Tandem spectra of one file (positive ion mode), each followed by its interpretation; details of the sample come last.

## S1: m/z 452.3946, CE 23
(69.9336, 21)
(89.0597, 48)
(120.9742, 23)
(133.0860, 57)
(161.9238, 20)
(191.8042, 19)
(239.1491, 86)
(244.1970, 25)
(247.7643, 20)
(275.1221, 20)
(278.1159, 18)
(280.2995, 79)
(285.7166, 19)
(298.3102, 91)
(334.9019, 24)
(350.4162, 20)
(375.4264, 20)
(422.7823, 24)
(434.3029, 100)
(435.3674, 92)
Ion formula probably C24H54NO6+. RT 5.1 min.

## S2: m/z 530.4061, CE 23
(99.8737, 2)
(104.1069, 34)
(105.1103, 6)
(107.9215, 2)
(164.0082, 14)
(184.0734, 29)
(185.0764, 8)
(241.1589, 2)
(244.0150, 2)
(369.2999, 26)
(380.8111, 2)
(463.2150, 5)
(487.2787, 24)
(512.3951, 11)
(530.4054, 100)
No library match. Formula: undetermined. Mass differences fit H2O to 512.3951. The spectrum may be mixed. RT 5.2 min.

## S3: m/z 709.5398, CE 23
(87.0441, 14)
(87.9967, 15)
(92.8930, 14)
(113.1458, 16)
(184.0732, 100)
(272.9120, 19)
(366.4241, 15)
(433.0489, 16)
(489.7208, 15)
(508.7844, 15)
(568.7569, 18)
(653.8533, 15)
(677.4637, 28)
Ion formula probably C37H76N2O8P+. The selected precursor is its M+2 isotope peak. RT 5.2 min.

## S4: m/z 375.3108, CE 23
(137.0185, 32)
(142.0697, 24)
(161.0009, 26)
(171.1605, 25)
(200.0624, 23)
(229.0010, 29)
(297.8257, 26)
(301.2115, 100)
Ion formula probably C21H43O5+. This ion alone may not settle the call. RT 5.2 min.

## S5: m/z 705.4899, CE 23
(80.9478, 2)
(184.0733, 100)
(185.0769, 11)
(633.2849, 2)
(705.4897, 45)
A weak lead: PS 31:0, C37H72NO10P, [M+H-H2O]+. The selected precursor is its M+1 isotope peak. (p = 0.69). RT 5.3 min.

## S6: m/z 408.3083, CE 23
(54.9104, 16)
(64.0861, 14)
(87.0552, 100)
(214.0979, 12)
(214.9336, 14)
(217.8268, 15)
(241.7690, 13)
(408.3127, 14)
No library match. Formula: undetermined. RT 5.4 min.

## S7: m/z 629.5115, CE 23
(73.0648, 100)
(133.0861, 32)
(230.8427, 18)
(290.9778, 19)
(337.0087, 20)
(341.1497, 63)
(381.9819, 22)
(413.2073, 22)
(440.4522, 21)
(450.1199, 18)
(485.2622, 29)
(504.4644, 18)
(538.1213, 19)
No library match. Formula: undetermined. The spectrum may be mixed. RT 5.5 min.

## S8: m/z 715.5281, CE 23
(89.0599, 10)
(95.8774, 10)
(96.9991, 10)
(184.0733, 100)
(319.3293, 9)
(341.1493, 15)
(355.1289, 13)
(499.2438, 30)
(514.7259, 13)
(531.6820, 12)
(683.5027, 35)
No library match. Formula: undetermined. Mass differences fit CH4O to 683.5027. RT 5.6 min.

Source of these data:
Organism or sample type: Homo sapiens
Instrument: Thermo Orbitrap Exploris 240
Study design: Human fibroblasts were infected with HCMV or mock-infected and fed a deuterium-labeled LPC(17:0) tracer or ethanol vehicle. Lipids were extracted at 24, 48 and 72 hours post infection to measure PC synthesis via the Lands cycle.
Sample metadata: material: cultured fibroblast cells; treatment: HCMV infection (TB40/E-GFP); time: 48 hours post infection; strain: HFF-hTERT fibroblasts; sample source: Primary human fibroblast cells (HFF)
Data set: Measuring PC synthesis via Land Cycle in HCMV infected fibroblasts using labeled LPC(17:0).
